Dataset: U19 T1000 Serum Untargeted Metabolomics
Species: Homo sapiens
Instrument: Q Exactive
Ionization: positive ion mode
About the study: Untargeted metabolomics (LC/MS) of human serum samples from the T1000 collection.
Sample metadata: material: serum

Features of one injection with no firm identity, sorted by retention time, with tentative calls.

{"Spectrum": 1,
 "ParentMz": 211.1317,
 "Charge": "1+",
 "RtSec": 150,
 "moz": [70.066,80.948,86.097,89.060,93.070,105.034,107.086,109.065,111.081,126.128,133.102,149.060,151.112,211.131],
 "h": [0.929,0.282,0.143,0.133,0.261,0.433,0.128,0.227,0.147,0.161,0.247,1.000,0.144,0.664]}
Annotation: Fragments with one fitting formula: 151.112 C10H15O+, 133.102 C10H13+, 111.081 C7H11O+, 109.065 C7H9O+, 107.086 C8H11+, 93.070 C7H9+, 89.060 C4H9O2+, 86.097 C5H12N+.

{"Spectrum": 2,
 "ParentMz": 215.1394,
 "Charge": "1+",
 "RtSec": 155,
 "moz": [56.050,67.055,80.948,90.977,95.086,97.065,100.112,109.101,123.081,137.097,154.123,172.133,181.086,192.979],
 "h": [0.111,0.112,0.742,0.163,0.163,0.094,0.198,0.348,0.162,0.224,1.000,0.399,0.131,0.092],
 "ann": ["C3H6N+","C5H7+","","","C7H11+","C6H9O+","C6H14N+","C8H13+","C8H11O+","C9H13O+","C9H16NO+","C9H18NO2+","",""]}
Annotation: [M+H]+ of C10H18N2O3; best candidate, uncertain: Dethiobiotin, CC1NC(=O)NC1CCCCCC(=O)O. Confidence 0.60.
Structure candidates for C10H18N2O3 [M+H]+, most likely first: Dethiobiotin, CC1NC(=O)NC1CCCCCC(=O)O 0.60; 2-[1-[(carbamoylamino)methyl]cyclohexyl]acetic acid, NC(=O)NCC1(CC(=O)O)CCCCC1 0.10; not listed 0.30

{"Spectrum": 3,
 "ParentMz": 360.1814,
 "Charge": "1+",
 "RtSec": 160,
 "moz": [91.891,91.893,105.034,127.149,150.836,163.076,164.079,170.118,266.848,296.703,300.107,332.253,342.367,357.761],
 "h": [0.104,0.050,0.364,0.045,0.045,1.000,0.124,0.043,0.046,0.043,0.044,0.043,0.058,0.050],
 "ann": ["","","C7H5O+","C9H19+","","C10H11O2+","","C9H16NO2+","","","","","",""]}
Annotation: Tentatively Di(propylene glycol) dibenzoate, CC(COCC(C)OC(=O)c1ccccc1)OC(=O)c1ccccc1 or a related isomer (C20H22O5, [M+NH4]+). Likely class: Benzene and substituted derivatives. A better scan would help confirm this. Confidence 0.58.
Structure candidates for C20H22O5 [M+NH4]+, most likely first: Di(propylene glycol) dibenzoate, CC(COCC(C)OC(=O)c1ccccc1)OC(=O)c1ccccc1 0.29; 2-(2-benzoyloxypropoxy)propyl benzoate, CC(COC(=O)c1ccccc1)OCC(C)OC(=O)c1ccccc1 0.15; 3-(3-benzoyloxypropoxy)propyl benzoate, O=C(OCCCOCCCOC(=O)c1ccccc1)c1ccccc1 0.08; 2-(1-benzoyloxypropan-2-yloxy)propyl benzoate, CC(COC(=O)c1ccccc1)OC(C)COC(=O)c1ccccc1 0.06; 1-(1-benzoyloxypropoxy)propyl benzoate, CCC(OC(=O)c1ccccc1)OC(CC)OC(=O)c1ccccc1 0.05; not listed 0.37

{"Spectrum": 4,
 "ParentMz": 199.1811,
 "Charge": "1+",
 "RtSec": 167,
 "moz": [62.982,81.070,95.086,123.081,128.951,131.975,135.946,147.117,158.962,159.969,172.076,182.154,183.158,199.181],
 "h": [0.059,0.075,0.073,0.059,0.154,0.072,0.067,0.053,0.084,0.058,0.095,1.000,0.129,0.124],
 "ann": ["","C6H9+","C7H11+","","","","","","","","","C11H20NO+","","precursor"]}
Annotation: Best ion formula, uncertain: C11H23N2O+. This ion alone may not settle the call. Confidence 0.68.

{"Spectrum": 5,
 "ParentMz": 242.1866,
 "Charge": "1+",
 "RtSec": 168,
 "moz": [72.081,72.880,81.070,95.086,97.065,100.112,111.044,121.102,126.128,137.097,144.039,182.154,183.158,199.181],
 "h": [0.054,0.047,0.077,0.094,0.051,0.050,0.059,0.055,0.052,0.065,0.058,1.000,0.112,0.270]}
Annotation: Mass differences fit HNCO to 199.181. Ranked ion formulas (unconfirmed): C12H24N3O2+ (score 0.80, explains 73%). Assuming C12H24N3O2+: fragments: 199.181 C11H23N2O+, 182.154 C11H20NO+, 137.097 C9H13O+, 126.128 C8H16N+, 121.102 C9H13+, 111.044 C6H7O2+, 100.112 C6H14N+, 97.065 C6H9O+, 95.086 C7H11+, 81.070 C6H9+, 72.081 C4H10N+.

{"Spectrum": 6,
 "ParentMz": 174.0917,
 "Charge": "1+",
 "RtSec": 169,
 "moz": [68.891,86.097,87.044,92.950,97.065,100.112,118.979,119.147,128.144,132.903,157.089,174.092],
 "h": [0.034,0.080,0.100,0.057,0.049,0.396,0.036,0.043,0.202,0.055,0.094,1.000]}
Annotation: Best ion formula, uncertain: C11H12NO+. A better scan would help confirm this.

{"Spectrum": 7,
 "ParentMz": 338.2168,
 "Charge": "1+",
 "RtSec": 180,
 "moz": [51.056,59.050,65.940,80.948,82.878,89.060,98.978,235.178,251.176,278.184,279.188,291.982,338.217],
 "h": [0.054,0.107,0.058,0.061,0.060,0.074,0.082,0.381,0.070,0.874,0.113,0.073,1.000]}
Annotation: Fragments with one fitting formula: 89.060 C4H9O2+, 59.050 C3H7O+.

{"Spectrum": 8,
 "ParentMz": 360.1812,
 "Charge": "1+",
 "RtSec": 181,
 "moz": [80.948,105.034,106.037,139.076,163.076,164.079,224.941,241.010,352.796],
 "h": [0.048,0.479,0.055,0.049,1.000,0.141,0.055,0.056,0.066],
 "ann": ["","C7H5O+","","C8H11O2+","C10H11O2+","","","",""]}
Annotation: [M+NH4]+ of C20H22O5; best candidate, uncertain: Di(propylene glycol) dibenzoate, CC(COCC(C)OC(=O)c1ccccc1)OC(=O)c1ccccc1. Likely class: Benzene and substituted derivatives. Confidence 0.54.
Structure candidates for C20H22O5 [M+NH4]+, most likely first: Di(propylene glycol) dibenzoate, CC(COCC(C)OC(=O)c1ccccc1)OC(=O)c1ccccc1 0.54; 2-(2-benzoyloxypropoxy)propyl benzoate, CC(COC(=O)c1ccccc1)OCC(C)OC(=O)c1ccccc1 0.14; 2-(1-benzoyloxypropan-2-yloxy)propyl benzoate, CC(COC(=O)c1ccccc1)OC(C)COC(=O)c1ccccc1 0.06; 3-(3-benzoyloxypropoxy)propyl benzoate, O=C(OCCCOCCCOC(=O)c1ccccc1)c1ccccc1 0.04; not listed 0.22

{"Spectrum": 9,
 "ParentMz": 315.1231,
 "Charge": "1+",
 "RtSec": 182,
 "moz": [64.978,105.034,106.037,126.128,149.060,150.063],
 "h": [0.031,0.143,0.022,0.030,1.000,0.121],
 "ann": ["","C7H5O+","","","C9H9O2+",""]}
Annotation: [M+H]+ of C18H18O5; best candidate, uncertain: Diethylene glycol dibenzoate, O=C(OCCOCCOC(=O)c1ccccc1)c1ccccc1. A better scan would help confirm this. Confidence 0.68.
Structure candidates for C18H18O5 [M+H]+, most likely first: Diethylene glycol dibenzoate, O=C(OCCOCCOC(=O)c1ccccc1)c1ccccc1 0.68; not listed 0.32

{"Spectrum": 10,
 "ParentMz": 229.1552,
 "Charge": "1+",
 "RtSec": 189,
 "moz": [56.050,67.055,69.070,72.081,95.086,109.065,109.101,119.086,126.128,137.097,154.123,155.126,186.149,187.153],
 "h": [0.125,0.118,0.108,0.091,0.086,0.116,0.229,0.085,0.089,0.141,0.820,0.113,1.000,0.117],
 "ann": ["C3H6N+","C5H7+","C5H9+","C4H10N+","C7H11+","C7H9O+","C8H13+","C9H11+","C8H16N+","C9H13O+","C9H16NO+","","C10H20NO2+",""]}
Annotation: C11H21N2O3+; most likely C11H20N2O3 as [M+H]+. No structure assigned. Confidence 0.70.
Structure candidates for C11H20N2O3 [M+H]+, most likely first: Desthiobiotin methyl ester, COC(=O)CCCCCC1NC(=O)NC1C 0.30; not listed 0.70

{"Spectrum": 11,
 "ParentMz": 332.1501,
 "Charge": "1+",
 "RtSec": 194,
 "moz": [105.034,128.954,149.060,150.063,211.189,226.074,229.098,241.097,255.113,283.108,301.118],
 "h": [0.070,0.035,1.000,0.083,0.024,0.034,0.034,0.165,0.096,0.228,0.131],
 "ann": ["C7H5O+","","C9H9O2+","","","","","","","",""]}
Annotation: Best ion formula, uncertain: C18H22NO5+. Confidence 0.82.

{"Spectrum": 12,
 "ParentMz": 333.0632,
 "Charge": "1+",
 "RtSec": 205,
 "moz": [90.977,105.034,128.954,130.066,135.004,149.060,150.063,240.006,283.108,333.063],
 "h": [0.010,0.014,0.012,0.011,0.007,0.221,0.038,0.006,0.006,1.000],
 "ann": ["","C7H5O+","","C9H8N+","","C9H9O2+","","","","precursor"]}
Annotation: [M+Na]+ of C12H14N4O4S; best candidate, uncertain: Sulfadimethoxine, COc1cc(NS(=O)(=O)c2ccc(N)cc2)nc(OC)n1. Likely class: Benzene and substituted derivatives. This ion alone may not settle the call. Confidence 0.66.

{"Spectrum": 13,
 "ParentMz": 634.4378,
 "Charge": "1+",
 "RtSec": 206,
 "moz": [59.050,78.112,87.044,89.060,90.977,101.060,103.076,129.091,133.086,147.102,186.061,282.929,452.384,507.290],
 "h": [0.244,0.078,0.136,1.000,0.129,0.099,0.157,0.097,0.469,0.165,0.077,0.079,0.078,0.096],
 "ann": ["C3H7O+","","C4H7O2+","C4H9O2+","","C5H9O2+","C5H11O2+","C7H13O2+","C6H13O3+","C7H15O3+","C4H12NO7+","","",""]}
Annotation: C29H64NO13+; most likely C29H60O13 as [M+NH4]+. No structure assigned. Likely class: Organooxygen compounds. Confidence 0.84.
Structure candidates for C29H60O13 [M+NH4]+, most likely first: CCCCOCCOCCOCCOCCOCCOCCOCCOCCOCCOCCOCCOCCOC 0.19; COCCOCCOCCOCCOCCOCCOCCOCCOCCOCCOCCOCCOC(C)(C)C 0.17; CCCCCOCCOCCOCCOCCOCCOCCOCCOCCOCCOCCOCCOCCO 0.04; not listed 0.60

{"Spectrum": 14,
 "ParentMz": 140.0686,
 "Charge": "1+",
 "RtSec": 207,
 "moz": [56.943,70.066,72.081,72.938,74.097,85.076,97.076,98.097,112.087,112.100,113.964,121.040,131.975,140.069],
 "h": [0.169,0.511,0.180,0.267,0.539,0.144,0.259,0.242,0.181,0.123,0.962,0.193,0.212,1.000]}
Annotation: Fragments with one fitting formula: 72.081 C4H10N+, 70.066 C4H8N+. Often a marker: 70.066 (proline immonium); isomers are possible.

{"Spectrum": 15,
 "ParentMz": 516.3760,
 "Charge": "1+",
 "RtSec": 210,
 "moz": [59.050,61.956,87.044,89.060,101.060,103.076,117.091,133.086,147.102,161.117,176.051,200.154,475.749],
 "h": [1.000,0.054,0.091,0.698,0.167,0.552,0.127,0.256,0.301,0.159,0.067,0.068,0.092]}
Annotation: Fragments with one fitting formula: 161.117 C8H17O3+, 147.102 C7H15O3+, 133.086 C6H13O3+, 117.091 C6H13O2+, 103.076 C5H11O2+, 101.060 C5H9O2+, 89.060 C4H9O2+, 87.044 C4H7O2+, 59.050 C3H7O+. Often a marker: 133.086 (polyethylene glycol unit), 89.060 (polyethylene glycol unit); isomers are possible.

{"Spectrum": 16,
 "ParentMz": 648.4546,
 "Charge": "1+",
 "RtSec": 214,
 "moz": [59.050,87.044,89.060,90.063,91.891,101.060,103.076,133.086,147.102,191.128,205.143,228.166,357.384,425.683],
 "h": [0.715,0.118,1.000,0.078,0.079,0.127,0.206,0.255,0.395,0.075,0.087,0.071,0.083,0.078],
 "ann": ["C3H7O+","C4H7O2+","C4H9O2+","","","C5H9O2+","C5H11O2+","C6H13O3+","C7H15O3+","C9H19O4+","C10H21O4+","","",""]}
Annotation: C30H66NO13+; most likely C30H62O13 as [M+NH4]+. No structure assigned. Likely class: Organooxygen compounds. Confidence 0.85.

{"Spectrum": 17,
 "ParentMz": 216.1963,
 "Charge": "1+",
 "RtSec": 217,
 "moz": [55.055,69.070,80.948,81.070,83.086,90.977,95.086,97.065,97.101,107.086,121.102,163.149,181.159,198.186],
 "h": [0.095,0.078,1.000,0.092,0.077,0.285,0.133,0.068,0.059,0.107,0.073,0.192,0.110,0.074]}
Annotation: Composition C12H26NO2+; not identified further. Much of the strong signal is not assigned to this ion.

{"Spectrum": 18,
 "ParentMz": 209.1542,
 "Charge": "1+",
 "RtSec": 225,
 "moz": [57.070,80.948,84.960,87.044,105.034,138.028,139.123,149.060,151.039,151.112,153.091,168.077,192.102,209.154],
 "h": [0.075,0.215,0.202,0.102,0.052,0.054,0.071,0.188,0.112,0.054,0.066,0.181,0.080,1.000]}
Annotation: Best ion formula, uncertain: C13H21O2+. A better scan would help confirm this.

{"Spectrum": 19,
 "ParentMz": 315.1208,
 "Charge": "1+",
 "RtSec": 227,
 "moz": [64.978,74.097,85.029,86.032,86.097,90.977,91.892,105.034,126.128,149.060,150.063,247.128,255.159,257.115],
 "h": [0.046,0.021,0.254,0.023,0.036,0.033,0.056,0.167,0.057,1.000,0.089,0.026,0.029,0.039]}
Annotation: Fragments with one fitting formula: 126.128 C8H16N+, 85.029 C4H5O2+.

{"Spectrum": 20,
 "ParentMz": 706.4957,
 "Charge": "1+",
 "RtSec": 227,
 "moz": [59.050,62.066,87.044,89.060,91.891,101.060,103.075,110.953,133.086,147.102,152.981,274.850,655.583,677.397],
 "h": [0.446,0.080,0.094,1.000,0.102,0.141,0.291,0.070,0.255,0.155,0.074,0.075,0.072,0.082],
 "ann": ["C3H7O+","","C4H7O2+","C4H9O2+","","C5H9O2+","C5H11O2+","","C6H13O3+","C7H15O3+","","","",""]}
Annotation: Best ion formula, uncertain: C33H72NO14+. Confidence 0.53.
Structure candidates for C33H68O14 [M+NH4]+, most likely first: CCCCCCOCCOCCOCCOCCOCCOCCOCCOCCOCCOCCOCCOCCOCCOC (in silico) 0.12; not listed 0.88

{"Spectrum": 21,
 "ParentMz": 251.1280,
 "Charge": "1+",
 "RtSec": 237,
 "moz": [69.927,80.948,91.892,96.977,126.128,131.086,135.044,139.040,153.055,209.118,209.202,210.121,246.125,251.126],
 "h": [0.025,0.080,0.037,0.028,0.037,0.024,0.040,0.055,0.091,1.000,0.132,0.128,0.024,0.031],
 "ann": ["","","","","","","","C7H7O3+","C8H9O3+","C12H17O3+","","","","precursor"]}
Annotation: Composition C14H19O4+; not identified further. A better scan would help confirm this. Confidence 0.91.

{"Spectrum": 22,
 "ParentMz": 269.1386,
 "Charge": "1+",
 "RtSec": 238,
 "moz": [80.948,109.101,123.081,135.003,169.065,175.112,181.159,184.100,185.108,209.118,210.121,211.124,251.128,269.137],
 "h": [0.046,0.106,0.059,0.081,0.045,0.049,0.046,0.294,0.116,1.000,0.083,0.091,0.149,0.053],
 "ann": ["","C8H13+","C8H11O+","","C12H9O+","C12H15O+","C12H21O+","","","C12H17O3+","","","C14H19O4+","precursor"]}
Annotation: C14H21O5+; most likely C14H20O5 as [M+H]+. No structure assigned. A better scan would help confirm this. Confidence 0.70.
Structure candidates for C14H20O5 [M+H]+, most likely first: CCCCCc1oc(CCC(=O)O)c(C(=O)O)c1C 0.32; not listed 0.68

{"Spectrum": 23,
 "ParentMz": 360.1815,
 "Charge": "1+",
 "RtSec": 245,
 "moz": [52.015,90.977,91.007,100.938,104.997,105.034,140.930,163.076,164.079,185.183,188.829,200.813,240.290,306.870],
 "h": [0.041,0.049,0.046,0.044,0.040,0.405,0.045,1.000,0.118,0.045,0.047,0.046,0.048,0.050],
 "ann": ["","","","","","C7H5O+","","C10H11O2+","","","","","",""]}
Annotation: C20H26NO5+; most likely C20H22O5 as [M+NH4]+. No structure assigned. Likely class: Benzene and substituted derivatives. A better scan would help confirm this. Confidence 0.84.
Structure candidates for C20H22O5 [M+NH4]+, most likely first: Di(propylene glycol) dibenzoate, CC(COCC(C)OC(=O)c1ccccc1)OC(=O)c1ccccc1 0.25; 2-(2-benzoyloxypropoxy)propyl benzoate, CC(COC(=O)c1ccccc1)OCC(C)OC(=O)c1ccccc1 0.11; 3-(3-benzoyloxypropoxy)propyl benzoate, O=C(OCCCOCCCOC(=O)c1ccccc1)c1ccccc1 0.08; 2-(1-benzoyloxypropan-2-yloxy)propyl benzoate, CC(COC(=O)c1ccccc1)OC(C)COC(=O)c1ccccc1 0.04; not listed 0.52

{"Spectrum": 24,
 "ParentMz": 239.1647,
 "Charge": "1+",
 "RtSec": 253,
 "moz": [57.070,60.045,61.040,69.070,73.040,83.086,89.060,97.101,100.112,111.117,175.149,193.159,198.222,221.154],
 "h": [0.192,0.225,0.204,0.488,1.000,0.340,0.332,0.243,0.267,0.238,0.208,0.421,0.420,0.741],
 "ann": ["C4H9+","","","C5H9+","","C6H11+","","C7H13+","","C8H15+","C13H19+","C13H21O+","","C14H21O2+"]}
Annotation: C14H23O3+; most likely C14H22O3 as [M+H]+. No structure assigned. Confidence 0.94.

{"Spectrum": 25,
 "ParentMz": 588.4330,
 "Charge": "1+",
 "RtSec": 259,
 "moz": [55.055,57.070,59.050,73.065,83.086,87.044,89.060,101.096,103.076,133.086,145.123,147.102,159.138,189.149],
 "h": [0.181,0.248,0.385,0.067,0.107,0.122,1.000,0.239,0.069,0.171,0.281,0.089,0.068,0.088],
 "ann": ["C4H7+","C4H9+","C3H7O+","C4H9O+","C6H11+","C4H7O2+","C4H9O2+","C6H13O+","C5H11O2+","C6H13O3+","C8H17O2+","C7H15O3+","C9H19O2+","C10H21O3+"]}
Annotation: C28H62NO11+; most likely C28H58O11 as [M+NH4]+. No structure assigned. Likely class: Organooxygen compounds. Confidence 0.79.
Structure candidates for C28H58O11 [M+NH4]+, most likely first: CCCCOCCOCCOCCOCCOCCOCCOCCOCCOCCOCCOCCCC 0.22; not listed 0.78

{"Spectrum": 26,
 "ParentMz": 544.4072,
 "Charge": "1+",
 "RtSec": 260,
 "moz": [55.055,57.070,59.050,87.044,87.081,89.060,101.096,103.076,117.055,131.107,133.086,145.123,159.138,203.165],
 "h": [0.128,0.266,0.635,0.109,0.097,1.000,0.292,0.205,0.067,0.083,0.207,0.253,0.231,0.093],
 "ann": ["C4H7+","C4H9+","C3H7O+","C4H7O2+","C5H11O+","C4H9O2+","C6H13O+","C5H11O2+","C5H9O3+","C7H15O2+","C6H13O3+","C8H17O2+","C9H19O2+","C11H23O3+"]}
Annotation: Best ion formula, uncertain: C26H58NO10+. This spectrum alone may not be enough to confirm it. Confidence 0.51.

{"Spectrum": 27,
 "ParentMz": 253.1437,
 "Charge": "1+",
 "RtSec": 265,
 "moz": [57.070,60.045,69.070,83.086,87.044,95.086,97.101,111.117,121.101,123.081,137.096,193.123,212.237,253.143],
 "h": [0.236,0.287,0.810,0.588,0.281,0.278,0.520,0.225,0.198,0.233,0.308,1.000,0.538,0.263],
 "ann": ["C4H9+","","C5H9+","C6H11+","C4H7O2+","C7H11+","C7H13+","C8H15+","C9H13+","C8H11O+","C9H13O+","C12H17O2+","","precursor"]}
Annotation: C14H21O4+; most likely C14H20O4 as [M+H]+. No structure assigned. Confidence 0.86.

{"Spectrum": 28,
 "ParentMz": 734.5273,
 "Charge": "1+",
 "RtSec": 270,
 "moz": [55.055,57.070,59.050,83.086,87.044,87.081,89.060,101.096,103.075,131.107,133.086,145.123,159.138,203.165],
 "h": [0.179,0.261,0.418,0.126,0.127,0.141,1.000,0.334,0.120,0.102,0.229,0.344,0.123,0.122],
 "ann": ["C4H7+","C4H9+","C3H7O+","C6H11+","C4H7O2+","C5H11O+","C4H9O2+","C6H13O+","C5H11O2+","C7H15O2+","C6H13O3+","C8H17O2+","C9H19O2+","C11H23O3+"]}
Annotation: C35H76NO14+; most likely C35H72O14 as [M+NH4]+. No structure assigned. Likely class: Organooxygen compounds. Confidence 0.87.

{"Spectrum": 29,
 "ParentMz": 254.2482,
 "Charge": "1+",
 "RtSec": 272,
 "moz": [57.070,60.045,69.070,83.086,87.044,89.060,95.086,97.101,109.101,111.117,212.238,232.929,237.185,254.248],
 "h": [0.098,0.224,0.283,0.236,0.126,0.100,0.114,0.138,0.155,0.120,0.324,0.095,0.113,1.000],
 "ann": ["C4H9+","C2H6NO+","C5H9+","C6H11+","","","C7H11+","C7H13+","C8H13+","C8H15+","C14H30N+","","","precursor"]}
Annotation: C16H32NO+; most likely C16H31NO as [M+H]+. No structure assigned. Confidence 0.86.
Structure candidates for C16H31NO [M+H]+, most likely first: N-[(E)-tetradec-2-enyl]acetamide, CCCCCCCCCCCC=CCNC(C)=O 0.22; not listed 0.78
